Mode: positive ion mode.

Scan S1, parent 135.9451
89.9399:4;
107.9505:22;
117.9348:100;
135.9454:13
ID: Reads as inorganic or metal-containing ion. tR 2470 s.

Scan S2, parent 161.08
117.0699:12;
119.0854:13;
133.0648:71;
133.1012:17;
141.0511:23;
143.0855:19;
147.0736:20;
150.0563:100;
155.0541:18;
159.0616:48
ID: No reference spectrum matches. Formula: undetermined. tR 2470 s.

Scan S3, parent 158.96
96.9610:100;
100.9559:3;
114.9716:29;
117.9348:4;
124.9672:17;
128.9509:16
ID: Reads as inorganic or metal-containing ion. tR 2473 s.

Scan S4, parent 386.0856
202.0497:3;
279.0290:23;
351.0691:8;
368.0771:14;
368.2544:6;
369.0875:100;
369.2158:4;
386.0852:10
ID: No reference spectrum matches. Formula: undetermined. tR 2475 s.

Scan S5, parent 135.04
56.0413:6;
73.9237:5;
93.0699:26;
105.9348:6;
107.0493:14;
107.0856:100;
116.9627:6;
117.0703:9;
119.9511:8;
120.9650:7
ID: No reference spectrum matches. Formula: undetermined. tR 2481 s.

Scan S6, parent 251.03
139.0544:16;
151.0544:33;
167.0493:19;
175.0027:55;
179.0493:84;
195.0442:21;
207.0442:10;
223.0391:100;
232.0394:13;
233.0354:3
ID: Probably not a sample metabolite as such: calcium adduct ion, CaC10H13NO2S+. tR 2483 s.

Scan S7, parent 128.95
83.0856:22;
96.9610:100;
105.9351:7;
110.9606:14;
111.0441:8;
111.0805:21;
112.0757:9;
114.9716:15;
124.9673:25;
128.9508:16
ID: Reads as inorganic or metal-containing ion. tR 2484 s.

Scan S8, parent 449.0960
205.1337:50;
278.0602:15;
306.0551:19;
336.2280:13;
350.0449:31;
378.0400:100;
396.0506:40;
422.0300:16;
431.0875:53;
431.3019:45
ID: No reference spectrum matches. Formula: undetermined. tR 2492 s.

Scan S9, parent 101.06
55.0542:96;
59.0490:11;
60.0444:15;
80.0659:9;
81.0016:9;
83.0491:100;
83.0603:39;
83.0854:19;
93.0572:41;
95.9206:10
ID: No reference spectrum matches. Formula: undetermined. tR 2494 s.

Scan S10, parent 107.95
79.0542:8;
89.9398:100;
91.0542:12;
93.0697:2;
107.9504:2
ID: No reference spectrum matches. Formula: undetermined. tR 2497 s.

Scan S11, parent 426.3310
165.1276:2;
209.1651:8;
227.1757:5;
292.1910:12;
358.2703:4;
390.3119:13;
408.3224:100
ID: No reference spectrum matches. Formula: undetermined. tR 2504 s.

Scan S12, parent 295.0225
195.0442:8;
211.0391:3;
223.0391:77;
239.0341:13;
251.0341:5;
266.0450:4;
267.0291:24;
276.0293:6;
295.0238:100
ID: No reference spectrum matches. Formula: undetermined. tR 2513 s.

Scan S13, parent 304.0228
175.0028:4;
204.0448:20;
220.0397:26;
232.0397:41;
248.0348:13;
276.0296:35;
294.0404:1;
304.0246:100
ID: Reads as metal adduct ion. tR 2523 s.

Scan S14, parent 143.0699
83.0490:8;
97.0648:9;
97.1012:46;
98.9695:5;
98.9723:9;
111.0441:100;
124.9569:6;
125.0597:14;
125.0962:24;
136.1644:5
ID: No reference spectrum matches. Formula: undetermined. tR 2532 s.

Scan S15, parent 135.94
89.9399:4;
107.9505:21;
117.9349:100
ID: Reads as inorganic or metal-containing ion. tR 2532 s.

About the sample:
Source given for the study: environmental samples
Instrument: LTQ Orbitrap Velos Pro
Health: hydraulic fracturing unimpacted
Treatment: DBNPA biocide
Time: day 0
Material: stream water
Microcosm type: biotic
Setting: East Elk stream
Project: The impacts of the biocide 2-2-dibromo-3-nitrilopropionamide on microbial community structure and degradation potential in streams impacted by hydraulic fracturing activity
